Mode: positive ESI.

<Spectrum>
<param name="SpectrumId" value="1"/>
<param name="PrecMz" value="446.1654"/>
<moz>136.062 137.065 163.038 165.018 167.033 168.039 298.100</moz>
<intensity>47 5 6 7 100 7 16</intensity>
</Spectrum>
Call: No confident match or formula. Eluted at 1.0 min.

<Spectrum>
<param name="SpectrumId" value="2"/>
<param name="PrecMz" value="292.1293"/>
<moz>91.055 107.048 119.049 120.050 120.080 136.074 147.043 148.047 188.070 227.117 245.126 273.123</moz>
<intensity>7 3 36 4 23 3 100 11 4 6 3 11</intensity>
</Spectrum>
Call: Composition C14H18N3O4+; not identified further. Class: Carboxylic acids and derivatives. A better scan would help confirm this. Estimated probability 0.90. Eluted at 1.5 min.
Peak assignments: 188.070 C11H10NO2+; 147.043 C9H7O2+; 120.080 C8H10N+; 119.049 C8H7O+; 91.055 C7H7+
Structure candidates for C14H17N3O4 [M+H]+, most likely first: NC(CO)C(=O)NC(Cc1c[nH]c2ccccc12)C(=O)O, p=0.30; Trp-Ser, NC(Cc1c[nH]c2ccccc12)C(=O)NC(CO)C(=O)O, p=0.03; something else, p=0.67

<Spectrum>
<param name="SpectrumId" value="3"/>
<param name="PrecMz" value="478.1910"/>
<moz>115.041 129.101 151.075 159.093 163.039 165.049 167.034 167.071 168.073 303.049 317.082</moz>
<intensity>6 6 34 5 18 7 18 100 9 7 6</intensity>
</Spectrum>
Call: Best ion formula, uncertain: C20H32NO12+. Estimated probability 0.50. Eluted at 2.4 min.
Peak assignments: 167.071 C9H11O3+; 167.034 C8H7O4+; 163.039 C9H7O3+; 151.075 C9H11O2+
Structure candidates for C20H28O12 [M+NH4]+, most likely first: Apiopaeonoside, COc1ccc(C(C)=O)c(OC2OC(COC3OCC(O)(CO)C3O)C(O)C(O)C2O)c1, p=0.14; Paeonolide, COc1ccc(C(C)=O)c(OC2OC(COC3OCC(O)C(O)C3O)C(O)C(O)C2O)c1, p=0.03; something else, p=0.83

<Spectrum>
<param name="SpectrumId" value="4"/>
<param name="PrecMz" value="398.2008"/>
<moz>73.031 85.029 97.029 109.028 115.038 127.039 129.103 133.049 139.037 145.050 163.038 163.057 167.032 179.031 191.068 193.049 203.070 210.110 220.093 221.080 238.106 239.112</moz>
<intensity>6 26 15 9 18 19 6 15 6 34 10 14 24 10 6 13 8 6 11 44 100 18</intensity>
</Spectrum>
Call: Best ion formula, uncertain: C16H32NO10+. Estimated probability 0.54. Eluted at 2.4 min.
Peak assignments: 203.070 C12H11O3+; 193.049 C10H9O4+; 167.032 C8H7O4+; 163.038 C9H7O3+; 145.050 C6H9O4+; 133.049 C5H9O4+; 127.039 C6H7O3+; 115.038 C5H7O3+; 109.028 C6H5O2+; 97.029 C5H5O2+; 85.029 C4H5O2+
Structure candidates for C16H28O10 [M+NH4]+, most likely first: Pentose-Hexose + C5H9, CC(C)=CCOC1OC(COC2OCC(O)C(O)C2O)C(O)C(O)C1O, p=0.08; C=C(C)CCOC1OC(COC2OCC(O)C(O)C2O)C(O)C(O)C1O, p=0.05; CCC=CCOC1OC(COC2OCC(O)C(O)C2O)C(O)C(O)C1O, p=0.04; Prenyl apiosyl-(1->6)-glucoside, CC(C)=CCOC1OC(COC2OCC(O)(CO)C2O)C(O)C(O)C1O, p=0.03; C=C(C)CCOC1OC(COC2OC(CO)C(O)C2O)C(O)C(O)C1O, p=0.03; something else, p=0.77

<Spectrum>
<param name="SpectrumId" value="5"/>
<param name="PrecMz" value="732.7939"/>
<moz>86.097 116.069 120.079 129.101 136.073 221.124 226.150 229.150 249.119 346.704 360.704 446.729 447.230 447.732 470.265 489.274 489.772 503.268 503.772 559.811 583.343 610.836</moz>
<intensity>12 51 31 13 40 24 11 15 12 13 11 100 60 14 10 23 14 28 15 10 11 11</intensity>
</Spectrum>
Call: Small ions: 116.069 C5H10NO2+, 86.097 C5H12N+. Eluted at 3.7 min.

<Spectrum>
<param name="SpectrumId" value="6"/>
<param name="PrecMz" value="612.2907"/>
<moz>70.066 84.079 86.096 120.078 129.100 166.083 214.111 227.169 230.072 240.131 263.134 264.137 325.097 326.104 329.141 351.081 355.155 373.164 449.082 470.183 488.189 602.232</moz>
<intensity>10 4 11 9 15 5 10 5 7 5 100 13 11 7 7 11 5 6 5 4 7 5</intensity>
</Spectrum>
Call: Small ions: 86.096 C5H12N+, 70.066 C4H8N+. Eluted at 3.8 min.

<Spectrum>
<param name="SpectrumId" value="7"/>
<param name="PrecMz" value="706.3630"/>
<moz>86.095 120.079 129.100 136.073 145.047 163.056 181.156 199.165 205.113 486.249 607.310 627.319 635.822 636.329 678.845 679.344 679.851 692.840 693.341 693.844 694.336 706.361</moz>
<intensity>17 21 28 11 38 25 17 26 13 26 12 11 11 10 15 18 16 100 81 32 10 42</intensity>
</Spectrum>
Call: Small ions: 86.095 C5H12N+. Eluted at 3.8 min.

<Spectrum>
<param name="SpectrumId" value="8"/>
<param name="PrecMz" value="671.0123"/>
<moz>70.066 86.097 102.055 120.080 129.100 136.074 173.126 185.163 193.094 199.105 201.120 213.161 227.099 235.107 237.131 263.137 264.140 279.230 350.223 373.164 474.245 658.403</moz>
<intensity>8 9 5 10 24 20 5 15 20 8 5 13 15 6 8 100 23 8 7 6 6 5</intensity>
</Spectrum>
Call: Small ions: 86.097 C5H12N+, 70.066 C4H8N+. Eluted at 4.0 min.

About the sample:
Organism or sample type: Solanum tuberosum
Acquired on: maXis
Preparation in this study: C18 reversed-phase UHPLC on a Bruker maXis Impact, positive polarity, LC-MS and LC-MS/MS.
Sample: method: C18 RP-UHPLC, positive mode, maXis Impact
Dataset: Food potato 2018
MassIVE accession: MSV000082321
